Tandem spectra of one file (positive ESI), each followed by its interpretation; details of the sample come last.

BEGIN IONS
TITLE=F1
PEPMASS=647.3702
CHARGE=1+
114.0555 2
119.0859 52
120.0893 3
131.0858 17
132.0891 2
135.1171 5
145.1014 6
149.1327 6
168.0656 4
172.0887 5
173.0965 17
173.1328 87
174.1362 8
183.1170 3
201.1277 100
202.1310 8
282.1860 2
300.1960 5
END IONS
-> Small ions: 149.1327 C11H17+, 145.1014 C11H13+, 131.0858 C10H11+, 119.0859 C9H11+. It comes off at 49.3 min.

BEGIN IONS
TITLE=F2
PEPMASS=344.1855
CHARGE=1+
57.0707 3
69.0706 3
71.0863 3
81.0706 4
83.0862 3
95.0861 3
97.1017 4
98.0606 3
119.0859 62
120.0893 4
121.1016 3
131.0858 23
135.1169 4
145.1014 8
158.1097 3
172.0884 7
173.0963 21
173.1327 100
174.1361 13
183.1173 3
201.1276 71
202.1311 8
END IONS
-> Small ions: 145.1014 C11H13+, 131.0858 C10H11+, 119.0859 C9H11+. It comes off at 49.3 min.

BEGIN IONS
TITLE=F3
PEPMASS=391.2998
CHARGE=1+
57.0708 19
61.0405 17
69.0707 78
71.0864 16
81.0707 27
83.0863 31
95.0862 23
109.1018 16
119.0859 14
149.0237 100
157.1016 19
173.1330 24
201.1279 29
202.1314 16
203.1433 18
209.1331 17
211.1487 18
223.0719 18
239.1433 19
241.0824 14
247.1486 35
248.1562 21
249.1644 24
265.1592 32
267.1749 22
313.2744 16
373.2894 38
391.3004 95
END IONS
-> Small ions: 157.1016 C12H13+, 119.0859 C9H11+, 109.1018 C8H13+, 95.0862 C7H11+, 83.0863 C6H11+, 81.0707 C6H9+, 71.0864 C5H11+, 69.0707 C5H9+, 57.0708 C4H9+. It comes off at 48.9 min.

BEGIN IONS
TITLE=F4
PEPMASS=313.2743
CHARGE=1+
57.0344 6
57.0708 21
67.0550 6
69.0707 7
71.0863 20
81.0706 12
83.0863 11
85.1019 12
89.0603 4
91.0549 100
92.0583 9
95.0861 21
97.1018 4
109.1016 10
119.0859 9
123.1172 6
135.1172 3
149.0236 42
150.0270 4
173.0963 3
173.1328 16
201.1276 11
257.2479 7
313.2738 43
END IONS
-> Small ions: 123.1172 C9H15+, 109.1016 C8H13+, 95.0861 C7H11+, 91.0549 C7H7+, 85.1019 C6H13+, 83.0863 C6H11+, 81.0706 C6H9+, 71.0863 C5H11+, 69.0707 C5H9+, 67.0550 C5H7+, 57.0708 C4H9+, 57.0344 C3H5O+. It comes off at 49.0 min.

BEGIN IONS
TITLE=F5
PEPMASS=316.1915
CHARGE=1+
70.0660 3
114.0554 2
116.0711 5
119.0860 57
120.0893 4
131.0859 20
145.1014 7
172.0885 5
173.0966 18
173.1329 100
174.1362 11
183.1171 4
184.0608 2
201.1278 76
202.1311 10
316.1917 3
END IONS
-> Small ions: 145.1014 C11H13+, 131.0859 C10H11+, 119.0860 C9H11+. It comes off at 49.2 min.

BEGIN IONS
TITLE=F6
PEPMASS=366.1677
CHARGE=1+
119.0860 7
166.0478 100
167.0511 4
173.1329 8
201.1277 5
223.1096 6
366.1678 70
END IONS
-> Small ions: 119.0860 C9H11+. It comes off at 49.0 min.

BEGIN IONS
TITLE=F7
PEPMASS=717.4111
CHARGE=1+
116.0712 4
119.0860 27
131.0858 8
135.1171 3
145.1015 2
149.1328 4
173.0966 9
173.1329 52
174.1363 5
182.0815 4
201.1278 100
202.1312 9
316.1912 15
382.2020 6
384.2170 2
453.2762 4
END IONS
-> Small ions: 131.0858 C10H11+, 119.0860 C9H11+. It comes off at 49.0 min.

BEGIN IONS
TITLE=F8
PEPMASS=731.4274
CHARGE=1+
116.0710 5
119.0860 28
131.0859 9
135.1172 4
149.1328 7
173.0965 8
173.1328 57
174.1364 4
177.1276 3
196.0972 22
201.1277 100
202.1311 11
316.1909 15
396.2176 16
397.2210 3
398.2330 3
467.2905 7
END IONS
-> Small ions: 149.1328 C11H17+, 131.0859 C10H11+, 119.0860 C9H11+. It comes off at 49.2 min.

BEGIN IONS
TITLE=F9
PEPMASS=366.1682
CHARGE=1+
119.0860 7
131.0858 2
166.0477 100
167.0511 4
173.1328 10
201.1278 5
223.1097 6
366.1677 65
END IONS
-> Small ions: 119.0860 C9H11+. It comes off at 49.3 min.

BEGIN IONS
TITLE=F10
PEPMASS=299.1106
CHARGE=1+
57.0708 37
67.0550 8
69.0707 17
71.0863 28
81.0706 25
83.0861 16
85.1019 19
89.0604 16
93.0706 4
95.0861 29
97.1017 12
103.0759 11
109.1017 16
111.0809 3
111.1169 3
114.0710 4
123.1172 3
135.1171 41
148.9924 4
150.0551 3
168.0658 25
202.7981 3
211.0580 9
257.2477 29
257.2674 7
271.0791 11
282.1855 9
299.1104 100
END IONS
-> Small ions: 111.1169 C8H15+, 111.0809 C7H11O+, 109.1017 C8H13+, 103.0759 C5H11O2+, 97.1017 C7H13+, 95.0861 C7H11+, 93.0706 C7H9+, 89.0604 C4H9O2+, 85.1019 C6H13+, 83.0861 C6H11+, 81.0706 C6H9+, 71.0863 C5H11+, 69.0707 C5H9+, 67.0550 C5H7+, 57.0708 C4H9+. It comes off at 49.1 min.

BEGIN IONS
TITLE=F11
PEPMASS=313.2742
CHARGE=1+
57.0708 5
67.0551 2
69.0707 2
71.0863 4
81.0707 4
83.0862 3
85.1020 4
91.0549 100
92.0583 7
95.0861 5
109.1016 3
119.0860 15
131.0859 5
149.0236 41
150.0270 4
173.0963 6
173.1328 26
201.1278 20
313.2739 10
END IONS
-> Small ions: 91.0549 C7H7+. It comes off at 49.3 min.

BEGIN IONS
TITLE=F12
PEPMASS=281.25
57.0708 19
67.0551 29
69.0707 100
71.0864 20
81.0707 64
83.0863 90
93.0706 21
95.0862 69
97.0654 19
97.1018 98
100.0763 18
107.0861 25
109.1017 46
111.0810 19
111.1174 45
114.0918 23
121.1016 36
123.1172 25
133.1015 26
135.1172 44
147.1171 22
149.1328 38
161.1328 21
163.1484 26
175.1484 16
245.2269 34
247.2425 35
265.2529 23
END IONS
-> Small ions: 111.1174 C8H15+, 111.0810 C7H11O+, 109.1017 C8H13+, 107.0861 C8H11+, 97.1018 C7H13+, 97.0654 C6H9O+, 95.0862 C7H11+, 93.0706 C7H9+, 83.0863 C6H11+, 81.0707 C6H9+, 71.0864 C5H11+, 69.0707 C5H9+, 67.0551 C5H7+, 57.0708 C4H9+. It comes off at 48.8 min.

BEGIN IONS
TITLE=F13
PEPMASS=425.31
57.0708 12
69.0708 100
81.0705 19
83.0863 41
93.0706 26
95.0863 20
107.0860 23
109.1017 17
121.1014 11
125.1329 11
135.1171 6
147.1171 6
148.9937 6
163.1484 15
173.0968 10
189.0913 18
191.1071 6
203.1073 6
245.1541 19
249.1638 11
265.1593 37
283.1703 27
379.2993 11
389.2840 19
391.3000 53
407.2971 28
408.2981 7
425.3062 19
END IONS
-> Small ions: 163.1484 C12H19+, 147.1171 C11H15+, 125.1329 C9H17+, 121.1014 C9H13+, 109.1017 C8H13+, 107.0860 C8H11+, 95.0863 C7H11+, 93.0706 C7H9+, 83.0863 C6H11+, 81.0705 C6H9+, 69.0708 C5H9+, 57.0708 C4H9+. It comes off at 49.3 min.

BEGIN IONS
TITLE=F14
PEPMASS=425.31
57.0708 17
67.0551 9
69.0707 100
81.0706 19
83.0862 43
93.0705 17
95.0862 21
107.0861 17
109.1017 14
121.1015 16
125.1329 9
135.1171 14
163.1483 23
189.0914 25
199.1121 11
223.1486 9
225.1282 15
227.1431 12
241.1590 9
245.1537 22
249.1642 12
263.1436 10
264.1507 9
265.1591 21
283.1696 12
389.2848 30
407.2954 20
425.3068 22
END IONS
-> Small ions: 163.1483 C12H19+, 125.1329 C9H17+, 121.1015 C9H13+, 109.1017 C8H13+, 107.0861 C8H11+, 95.0862 C7H11+, 93.0705 C7H9+, 83.0862 C6H11+, 81.0706 C6H9+, 69.0707 C5H9+, 67.0551 C5H7+, 57.0708 C4H9+. It comes off at 48.8 min.

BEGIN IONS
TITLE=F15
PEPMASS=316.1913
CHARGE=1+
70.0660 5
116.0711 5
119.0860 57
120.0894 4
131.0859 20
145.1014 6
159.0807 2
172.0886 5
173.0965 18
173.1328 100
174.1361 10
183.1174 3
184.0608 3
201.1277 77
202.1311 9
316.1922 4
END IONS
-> Small ions: 145.1014 C11H13+, 131.0859 C10H11+, 119.0860 C9H11+, 116.0711 C5H10NO2+, 70.0660 C4H8N+. It comes off at 48.8 min.

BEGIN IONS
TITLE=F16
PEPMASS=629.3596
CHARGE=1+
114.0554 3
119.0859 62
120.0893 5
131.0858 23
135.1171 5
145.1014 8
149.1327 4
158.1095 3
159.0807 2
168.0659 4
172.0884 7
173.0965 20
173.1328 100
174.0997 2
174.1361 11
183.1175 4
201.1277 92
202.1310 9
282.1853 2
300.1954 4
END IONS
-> Small ions: 145.1014 C11H13+, 131.0858 C10H11+, 119.0859 C9H11+. It comes off at 49.3 min.

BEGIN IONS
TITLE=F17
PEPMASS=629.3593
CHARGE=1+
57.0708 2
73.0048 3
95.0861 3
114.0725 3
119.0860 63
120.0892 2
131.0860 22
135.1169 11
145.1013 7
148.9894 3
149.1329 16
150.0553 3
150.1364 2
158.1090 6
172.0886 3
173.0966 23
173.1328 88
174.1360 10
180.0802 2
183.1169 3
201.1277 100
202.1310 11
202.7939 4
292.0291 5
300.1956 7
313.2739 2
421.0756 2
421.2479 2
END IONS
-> Small ions: 149.1329 C11H17+, 145.1013 C11H13+, 131.0860 C10H11+, 119.0860 C9H11+. It comes off at 48.9 min.

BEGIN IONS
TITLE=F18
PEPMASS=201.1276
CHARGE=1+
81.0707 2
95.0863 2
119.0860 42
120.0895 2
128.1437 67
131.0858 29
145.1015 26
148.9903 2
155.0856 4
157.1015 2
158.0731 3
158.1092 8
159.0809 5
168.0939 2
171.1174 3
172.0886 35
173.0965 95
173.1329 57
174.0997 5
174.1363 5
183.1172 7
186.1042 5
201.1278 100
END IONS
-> Small ions: 145.1015 C11H13+, 131.0858 C10H11+, 128.1437 C8H18N+, 119.0860 C9H11+. It comes off at 49.1 min.

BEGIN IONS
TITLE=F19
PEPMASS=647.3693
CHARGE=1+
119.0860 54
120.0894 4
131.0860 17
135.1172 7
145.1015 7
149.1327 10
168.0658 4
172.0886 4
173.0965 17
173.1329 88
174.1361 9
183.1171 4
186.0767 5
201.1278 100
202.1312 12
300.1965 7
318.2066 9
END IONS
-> Small ions: 149.1327 C11H17+, 145.1015 C11H13+, 131.0860 C10H11+, 119.0860 C9H11+. It comes off at 49.0 min.

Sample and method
Organism or sample type: Aspergillus aculeatus
Mass spectrometer: Q Exactive
Study design: Fungal artificial chromosome mass spectrometry (FAC-MS) study in which Aspergillus species extracts are used to detect metabolites from heterologously expressed biosynthetic gene clusters. Runs cover A. aculeatus, A. terreus and A. wentii, four each.
Study: FAC-MS A terreus
Tags: FAC-MS
